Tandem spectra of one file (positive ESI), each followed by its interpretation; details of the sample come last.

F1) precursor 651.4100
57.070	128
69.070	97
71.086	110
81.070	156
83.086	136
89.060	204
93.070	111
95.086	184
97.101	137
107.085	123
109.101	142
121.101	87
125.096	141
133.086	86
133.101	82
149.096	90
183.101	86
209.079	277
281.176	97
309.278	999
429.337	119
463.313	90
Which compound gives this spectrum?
Ion formula probably C36H59O10+. A better scan would help confirm this. tR 5.7 min.
Peak assignments: 429.337 = C28H45O3+; 309.278 = C20H37O2+; 281.176 = C16H25O4+; 183.101 = C10H15O3+; 149.096 = C10H13O+; 133.101 = C10H13+; 121.101 = C9H13+; 109.101 = C8H13+; 107.085 = C8H11+; 97.101 = C7H13+; 95.086 = C7H11+; 93.070 = C7H9+; 83.086 = C6H11+; 81.070 = C6H9+; 71.086 = C5H11+; 69.070 = C5H9+; 57.070 = C4H9+

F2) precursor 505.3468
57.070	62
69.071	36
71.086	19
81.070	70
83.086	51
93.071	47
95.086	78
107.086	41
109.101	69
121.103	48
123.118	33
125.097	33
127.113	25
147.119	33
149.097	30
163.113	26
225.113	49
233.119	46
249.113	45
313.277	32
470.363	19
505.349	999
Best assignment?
By mass alone: 127.113 C8H15O+, 123.118 C9H15+, 121.103 C9H13+, 109.101 C8H13+, 107.086 C8H11+, 95.086 C7H11+, 93.071 C7H9+, 83.086 C6H11+, 81.070 C6H9+, 71.086 C5H11+, 69.071 C5H9+, 57.070 C4H9+. Candidate ion formulas, none certain: C25H49N2O8+ (score 0.13, explains 92%). tR 5.7 min.

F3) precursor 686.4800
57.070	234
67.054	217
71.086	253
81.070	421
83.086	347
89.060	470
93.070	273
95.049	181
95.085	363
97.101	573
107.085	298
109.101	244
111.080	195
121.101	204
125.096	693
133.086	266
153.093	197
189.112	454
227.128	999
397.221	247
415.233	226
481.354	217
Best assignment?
Ion formula probably C37H68NO10+. tR 5.7 min.
Peak assignments: 481.354 = C28H49O6+; 415.233 = C21H35O8+; 397.221 = C21H33O7+; 227.128 = C12H19O4+; 189.112 = C9H17O4+; 121.101 = C9H13+; 111.080 = C7H11O+; 109.101 = C8H13+; 107.085 = C8H11+; 97.101 = C7H13+; 95.085 = C7H11+; 95.049 = C6H7O+; 93.070 = C7H9+; 83.086 = C6H11+; 81.070 = C6H9+; 71.086 = C5H11+; 67.054 = C5H7+; 57.070 = C4H9+

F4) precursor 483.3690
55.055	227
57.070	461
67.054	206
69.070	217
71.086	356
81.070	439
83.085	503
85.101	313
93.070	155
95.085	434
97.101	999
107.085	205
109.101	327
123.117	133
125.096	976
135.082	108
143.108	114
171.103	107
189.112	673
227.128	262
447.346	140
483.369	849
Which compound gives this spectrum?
Ion formula probably C28H51O6+. May be an in-source fragment. tR 5.7 min.
Peak assignments: 483.369 = C28H51O6+ precursor; 447.346 = C28H47O4+; 227.128 = C12H19O4+; 189.112 = C9H17O4+; 123.117 = C9H15+; 109.101 = C8H13+; 107.085 = C8H11+; 97.101 = C7H13+; 95.085 = C7H11+; 93.070 = C7H9+; 85.101 = C6H13+; 83.085 = C6H11+; 81.070 = C6H9+; 71.086 = C5H11+; 69.070 = C5H9+; 67.054 = C5H7+; 57.070 = C4H9+; 55.055 = C4H7+

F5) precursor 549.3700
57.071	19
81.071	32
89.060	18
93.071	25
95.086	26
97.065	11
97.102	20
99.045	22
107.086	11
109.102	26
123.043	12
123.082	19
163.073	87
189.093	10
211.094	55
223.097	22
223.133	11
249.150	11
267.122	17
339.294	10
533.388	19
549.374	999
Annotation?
Likely formula C30H54O7 ([M+Na]+, ion C30H54NaO7+). This ion alone may not settle the call. tR 5.7 min.
Peak assignments: 549.374 = C30H54NaO7+ precursor; 249.150 = C15H21O3+; 223.133 = C13H19O3+; 223.097 = C12H15O4+; 211.094 = C9H16NaO4+; 163.073 = C8H12NaO2+; 109.102 = C8H13+; 107.086 = C8H11+; 99.045 = C5H7O2+; 97.102 = C7H13+; 97.065 = C6H9O+; 95.086 = C7H11+; 93.071 = C7H9+; 81.071 = C6H9+; 57.071 = C4H9+

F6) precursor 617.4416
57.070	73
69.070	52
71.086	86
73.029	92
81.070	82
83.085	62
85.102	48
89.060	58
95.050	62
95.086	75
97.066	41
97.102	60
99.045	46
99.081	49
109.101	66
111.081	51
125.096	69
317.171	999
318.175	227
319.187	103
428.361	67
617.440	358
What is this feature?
By mass alone: 111.081 C7H11O+, 109.101 C8H13+, 97.102 C7H13+, 95.086 C7H11+, 95.050 C6H7O+, 89.060 C4H9O2+, 83.085 C6H11+, 81.070 C6H9+, 73.029 C3H5O2+, 71.086 C5H11+, 69.070 C5H9+, 57.070 C4H9+. tR 5.7 min.

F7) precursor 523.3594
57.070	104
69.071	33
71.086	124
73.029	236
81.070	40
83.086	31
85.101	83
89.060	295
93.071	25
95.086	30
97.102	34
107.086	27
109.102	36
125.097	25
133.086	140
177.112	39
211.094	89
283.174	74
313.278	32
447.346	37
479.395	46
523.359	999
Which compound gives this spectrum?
Ion formula probably C28H52NaO7+. tR 5.7 min.
Peak assignments: 523.359 = C28H52NaO7+ precursor; 283.174 = C12H27O7+; 211.094 = C9H16NaO4+; 109.102 = C8H13+; 107.086 = C8H11+; 97.102 = C7H13+; 95.086 = C7H11+; 93.071 = C7H9+; 85.101 = C6H13+; 83.086 = C6H11+; 81.070 = C6H9+; 73.029 = C3H5O2+; 71.086 = C5H11+; 69.071 = C5H9+; 57.070 = C4H9+

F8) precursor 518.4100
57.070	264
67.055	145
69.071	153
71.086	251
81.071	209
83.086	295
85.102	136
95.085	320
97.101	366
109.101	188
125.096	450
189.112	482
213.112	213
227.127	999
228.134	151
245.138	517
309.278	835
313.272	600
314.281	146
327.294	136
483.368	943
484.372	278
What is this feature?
Ion formula probably C28H56NO7+. tR 5.7 min.
Peak assignments: 483.368 = C28H51O6+; 313.272 = C19H37O3+; 309.278 = C20H37O2+; 245.138 = C12H21O5+; 227.127 = C12H19O4+; 213.112 = C11H17O4+; 189.112 = C9H17O4+; 109.101 = C8H13+; 97.101 = C7H13+; 95.085 = C7H11+; 85.102 = C6H13+; 83.086 = C6H11+; 81.071 = C6H9+; 71.086 = C5H11+; 69.071 = C5H9+; 67.055 = C5H7+; 57.070 = C4H9+

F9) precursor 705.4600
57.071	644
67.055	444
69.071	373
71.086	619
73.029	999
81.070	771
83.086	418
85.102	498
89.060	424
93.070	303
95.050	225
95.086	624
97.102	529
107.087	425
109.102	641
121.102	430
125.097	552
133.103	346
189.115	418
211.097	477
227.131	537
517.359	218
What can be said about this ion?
Ion formula probably C38H66NaO10+. tR 5.7 min.
Peak assignments: 211.097 = C11H15O4+; 133.103 = C10H13+; 121.102 = C9H13+; 109.102 = C8H13+; 107.087 = C8H11+; 97.102 = C7H13+; 95.086 = C7H11+; 95.050 = C6H7O+; 93.070 = C7H9+; 85.102 = C6H13+; 83.086 = C6H11+; 81.070 = C6H9+; 73.029 = C3H5O2+; 71.086 = C5H11+; 69.071 = C5H9+; 67.055 = C5H7+; 57.071 = C4H9+

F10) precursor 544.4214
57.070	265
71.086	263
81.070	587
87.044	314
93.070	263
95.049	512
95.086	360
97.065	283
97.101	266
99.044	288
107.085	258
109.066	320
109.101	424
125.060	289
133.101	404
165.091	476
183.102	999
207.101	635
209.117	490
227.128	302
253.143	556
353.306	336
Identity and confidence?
Likely formula C30H54O7 ([M+NH4]+, ion C30H58NO7+). tR 5.7 min.
Peak assignments: 353.306 = C22H41O3+; 253.143 = C14H21O4+; 227.128 = C12H19O4+; 209.117 = C12H17O3+; 207.101 = C12H15O3+; 183.102 = C10H15O3+; 165.091 = C10H13O2+; 133.101 = C10H13+; 125.060 = C7H9O2+; 109.101 = C8H13+; 109.066 = C7H9O+; 107.085 = C8H11+; 99.044 = C5H7O2+; 97.101 = C7H13+; 97.065 = C6H9O+; 95.086 = C7H11+; 95.049 = C6H7O+; 93.070 = C7H9+; 87.044 = C4H7O2+; 81.070 = C6H9+; 71.086 = C5H11+; 57.070 = C4H9+

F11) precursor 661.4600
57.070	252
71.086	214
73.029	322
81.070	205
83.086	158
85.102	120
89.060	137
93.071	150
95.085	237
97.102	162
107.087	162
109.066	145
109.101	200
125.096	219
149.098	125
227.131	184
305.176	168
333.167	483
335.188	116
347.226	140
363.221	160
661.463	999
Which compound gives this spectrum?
By mass alone: 109.101 C8H13+, 109.066 C7H9O+, 107.087 C8H11+, 97.102 C7H13+, 95.085 C7H11+, 93.071 C7H9+, 89.060 C4H9O2+, 85.102 C6H13+, 83.086 C6H11+, 81.070 C6H9+, 73.029 C3H5O2+, 71.086 C5H11+, 57.070 C4H9+. Possible markers: 89.060 (polyethylene glycol unit). tR 5.7 min.

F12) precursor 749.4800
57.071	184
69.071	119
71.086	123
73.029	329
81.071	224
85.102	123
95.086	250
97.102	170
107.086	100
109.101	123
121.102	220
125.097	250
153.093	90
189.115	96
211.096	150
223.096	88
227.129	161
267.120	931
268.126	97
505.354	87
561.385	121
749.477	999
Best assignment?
By mass alone: 121.102 C9H13+, 109.101 C8H13+, 107.086 C8H11+, 97.102 C7H13+, 95.086 C7H11+, 85.102 C6H13+, 81.071 C6H9+, 73.029 C3H5O2+, 71.086 C5H11+, 69.071 C5H9+, 57.071 C4H9+. tR 5.7 min.

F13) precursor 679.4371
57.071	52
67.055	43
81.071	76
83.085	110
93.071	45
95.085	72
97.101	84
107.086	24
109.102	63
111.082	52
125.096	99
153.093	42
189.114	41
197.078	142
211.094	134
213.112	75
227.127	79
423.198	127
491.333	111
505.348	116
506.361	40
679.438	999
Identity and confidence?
Ion formula probably C36H64NaO10+. tR 5.8 min.
Peak assignments: 679.438 = C36H64NaO10+ precursor; 423.198 = C20H32NaO8+; 227.127 = C12H19O4+; 213.112 = C11H17O4+; 211.094 = C9H16NaO4+; 197.078 = C8H14NaO4+; 109.102 = C8H13+; 107.086 = C8H11+; 97.101 = C7H13+; 95.085 = C7H11+; 93.071 = C7H9+; 83.085 = C6H11+; 81.071 = C6H9+; 67.055 = C5H7+; 57.071 = C4H9+

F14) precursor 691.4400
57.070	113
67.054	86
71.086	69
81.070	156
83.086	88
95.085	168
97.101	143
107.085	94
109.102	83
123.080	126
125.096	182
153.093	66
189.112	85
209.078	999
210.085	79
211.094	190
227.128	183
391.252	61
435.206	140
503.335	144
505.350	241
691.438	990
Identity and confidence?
Ion formula probably C37H64NaO10+. tR 5.8 min.
Peak assignments: 691.438 = C37H64NaO10+ precursor; 227.128 = C12H19O4+; 211.094 = C9H16NaO4+; 209.078 = C9H14NaO4+; 189.112 = C9H17O4+; 109.102 = C8H13+; 107.085 = C8H11+; 97.101 = C7H13+; 95.085 = C7H11+; 83.086 = C6H11+; 81.070 = C6H9+; 71.086 = C5H11+; 67.054 = C5H7+; 57.070 = C4H9+

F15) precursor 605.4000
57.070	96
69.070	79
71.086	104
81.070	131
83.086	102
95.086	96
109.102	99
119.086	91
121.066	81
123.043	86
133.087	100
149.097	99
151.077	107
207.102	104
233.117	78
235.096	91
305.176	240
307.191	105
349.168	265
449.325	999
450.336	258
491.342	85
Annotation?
By mass alone: 121.066 C8H9O+, 119.086 C9H11+, 109.102 C8H13+, 95.086 C7H11+, 83.086 C6H11+, 81.070 C6H9+, 71.086 C5H11+, 69.070 C5H9+, 57.070 C4H9+. tR 5.8 min.

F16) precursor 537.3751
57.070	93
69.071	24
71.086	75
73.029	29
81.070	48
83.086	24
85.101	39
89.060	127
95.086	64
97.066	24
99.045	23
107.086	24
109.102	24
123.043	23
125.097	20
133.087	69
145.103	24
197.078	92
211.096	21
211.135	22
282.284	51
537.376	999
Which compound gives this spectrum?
Ion formula probably C29H54NaO7+. tR 5.8 min.
Peak assignments: 537.376 = C29H54NaO7+ precursor; 197.078 = C8H14NaO4+; 123.043 = C7H7O2+; 109.102 = C8H13+; 107.086 = C8H11+; 99.045 = C5H7O2+; 97.066 = C6H9O+; 95.086 = C7H11+; 85.101 = C6H13+; 83.086 = C6H11+; 81.070 = C6H9+; 73.029 = C3H5O2+; 71.086 = C5H11+; 69.071 = C5H9+; 57.070 = C4H9+

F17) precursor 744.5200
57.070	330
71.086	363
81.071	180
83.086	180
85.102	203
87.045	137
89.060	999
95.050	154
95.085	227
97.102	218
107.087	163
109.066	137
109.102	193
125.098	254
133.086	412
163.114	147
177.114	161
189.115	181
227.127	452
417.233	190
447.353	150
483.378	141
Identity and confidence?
Ion formula probably C40H74NO11+. tR 5.8 min.
Peak assignments: 417.233 = C17H37O11+; 227.127 = C12H19O4+; 109.102 = C8H13+; 109.066 = C7H9O+; 107.087 = C8H11+; 97.102 = C7H13+; 95.085 = C7H11+; 95.050 = C6H7O+; 87.045 = C4H7O2+; 85.102 = C6H13+; 83.086 = C6H11+; 81.071 = C6H9+; 71.086 = C5H11+; 57.070 = C4H9+

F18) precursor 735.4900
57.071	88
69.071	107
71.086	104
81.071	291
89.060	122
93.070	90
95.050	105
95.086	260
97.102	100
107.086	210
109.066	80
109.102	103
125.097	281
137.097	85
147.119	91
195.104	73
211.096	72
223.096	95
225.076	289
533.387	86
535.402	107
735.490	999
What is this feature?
By mass alone: 109.102 C8H13+, 109.066 C7H9O+, 107.086 C8H11+, 97.102 C7H13+, 95.086 C7H11+, 93.070 C7H9+, 89.060 C4H9O2+, 81.071 C6H9+, 71.086 C5H11+, 69.071 C5H9+, 57.071 C4H9+. Possible markers: 89.060 (polyethylene glycol unit). tR 5.8 min.

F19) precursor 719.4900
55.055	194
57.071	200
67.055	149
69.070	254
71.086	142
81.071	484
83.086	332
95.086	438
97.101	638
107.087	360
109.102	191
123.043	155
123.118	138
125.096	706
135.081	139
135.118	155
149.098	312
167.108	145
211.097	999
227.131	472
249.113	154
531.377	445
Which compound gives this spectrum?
By mass alone: 135.118 C10H15+, 123.118 C9H15+, 109.102 C8H13+, 107.087 C8H11+, 97.101 C7H13+, 95.086 C7H11+, 83.086 C6H11+, 81.071 C6H9+, 71.086 C5H11+, 69.070 C5H9+, 67.055 C5H7+, 57.071 C4H9+, 55.055 C4H7+. tR 5.8 min.

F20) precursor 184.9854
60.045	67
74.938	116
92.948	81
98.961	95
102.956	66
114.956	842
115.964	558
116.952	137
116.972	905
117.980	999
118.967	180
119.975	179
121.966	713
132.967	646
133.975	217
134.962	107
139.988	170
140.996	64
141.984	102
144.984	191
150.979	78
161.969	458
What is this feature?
Likely inorganic or metal-containing ion. tR 5.8 min.

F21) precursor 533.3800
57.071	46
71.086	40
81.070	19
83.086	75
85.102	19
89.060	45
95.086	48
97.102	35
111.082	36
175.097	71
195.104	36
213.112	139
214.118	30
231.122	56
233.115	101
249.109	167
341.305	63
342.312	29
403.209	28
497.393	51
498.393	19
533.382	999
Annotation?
Ion formula probably C30H54NaO6+. This ion alone may not settle the call. tR 5.8 min.
Peak assignments: 533.382 = C30H54NaO6+ precursor; 341.305 = C21H41O3+; 249.109 = C12H18NaO4+; 213.112 = C11H17O4+; 175.097 = C8H15O4+; 111.082 = C7H11O+; 97.102 = C7H13+; 95.086 = C7H11+; 85.102 = C6H13+; 83.086 = C6H11+; 81.070 = C6H9+; 71.086 = C5H11+; 57.071 = C4H9+

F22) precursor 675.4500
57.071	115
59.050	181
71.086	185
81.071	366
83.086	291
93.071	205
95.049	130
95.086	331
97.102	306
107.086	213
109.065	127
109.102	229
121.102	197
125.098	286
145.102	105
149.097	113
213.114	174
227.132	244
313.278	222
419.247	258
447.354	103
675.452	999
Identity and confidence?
By mass alone: 149.097 C10H13O+, 121.102 C9H13+, 109.102 C8H13+, 107.086 C8H11+, 97.102 C7H13+, 95.086 C7H11+, 93.071 C7H9+, 83.086 C6H11+, 81.071 C6H9+, 71.086 C5H11+, 59.050 C3H7O+, 57.071 C4H9+. tR 5.8 min.

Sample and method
Organism or sample type: Homo sapiens
Acquired on: Q Exactive
Preparation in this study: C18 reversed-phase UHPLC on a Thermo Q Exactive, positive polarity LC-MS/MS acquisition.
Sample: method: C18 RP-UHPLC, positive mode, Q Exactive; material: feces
Study: ONR HumanStudy
Accession: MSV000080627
